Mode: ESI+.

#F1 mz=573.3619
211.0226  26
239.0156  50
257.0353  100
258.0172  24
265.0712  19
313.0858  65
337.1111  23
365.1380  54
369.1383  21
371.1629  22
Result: Ion formula probably C30H53O10+. A better scan would help confirm this. Much of the strong signal is not assigned to this ion. Retention 480 s.

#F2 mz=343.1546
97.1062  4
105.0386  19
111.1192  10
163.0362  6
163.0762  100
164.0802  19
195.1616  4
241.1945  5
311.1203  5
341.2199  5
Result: Likely Di(propylene glycol) dibenzoate, CC(COCC(C)OC(=O)c1ccccc1)OC(=O)c1ccccc1 (C20H22O5, [M+H]+). A better scan would help confirm this. (p = 0.78). Retention 481 s.
Annotated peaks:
163.0762 C10H11O2+ (piece *CC(C)OC(=O)c1ccccc1)
Possible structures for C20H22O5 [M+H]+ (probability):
Di(propylene glycol) dibenzoate, CC(COCC(C)OC(=O)c1ccccc1)OC(=O)c1ccccc1 0.78
2-(2-benzoyloxypropoxy)propyl benzoate, CC(COC(=O)c1ccccc1)OCC(C)OC(=O)c1ccccc1 0.03
3-(3-benzoyloxypropoxy)propyl benzoate, O=C(OCCCOCCCOC(=O)c1ccccc1)c1ccccc1 0.03
something else 0.16

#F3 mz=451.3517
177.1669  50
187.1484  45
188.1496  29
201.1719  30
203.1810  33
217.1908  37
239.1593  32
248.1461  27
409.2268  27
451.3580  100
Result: Ion formula probably C31H47O2+. A better scan would help confirm this. Much of the strong signal is not assigned to this ion. Retention 483 s.

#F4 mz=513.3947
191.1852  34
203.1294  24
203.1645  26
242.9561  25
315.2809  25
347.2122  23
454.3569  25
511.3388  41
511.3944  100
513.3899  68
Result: The ion is C33H53O4+. A better scan would help confirm this. Much of the strong signal is not assigned to this ion. Retention 485 s.

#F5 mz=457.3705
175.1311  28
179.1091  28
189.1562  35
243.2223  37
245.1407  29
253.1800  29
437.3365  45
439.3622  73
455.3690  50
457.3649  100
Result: Ion formula probably C30H49O3+. A better scan would help confirm this. Much of the strong signal is not assigned to this ion. Retention 487 s.

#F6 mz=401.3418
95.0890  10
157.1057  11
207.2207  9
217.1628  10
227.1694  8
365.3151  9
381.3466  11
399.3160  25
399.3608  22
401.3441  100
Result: Ion formula probably C27H45O2+. A better scan would help confirm this. Retention 489 s.

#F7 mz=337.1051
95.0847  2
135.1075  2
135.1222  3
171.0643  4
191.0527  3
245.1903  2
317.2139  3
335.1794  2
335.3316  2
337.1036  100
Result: Ion formula probably C18H18NaO5+. This ion alone may not settle the call. Retention 491 s.

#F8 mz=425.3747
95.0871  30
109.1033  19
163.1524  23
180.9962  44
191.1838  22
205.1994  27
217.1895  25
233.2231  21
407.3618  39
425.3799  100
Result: The ion is C30H49O+. A better scan would help confirm this. Much of the strong signal is not assigned to this ion. Retention 493 s.

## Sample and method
Sample origin: Homo sapiens
Mass spectrometer: maXis
Preparation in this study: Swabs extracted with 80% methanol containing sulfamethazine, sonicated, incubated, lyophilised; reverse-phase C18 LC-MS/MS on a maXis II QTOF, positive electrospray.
Clinical group: deceased
Method: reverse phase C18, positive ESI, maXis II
Treatment: decomposition of donor body outdoors
Material: skin swab
Extract: 80% methanol
Title: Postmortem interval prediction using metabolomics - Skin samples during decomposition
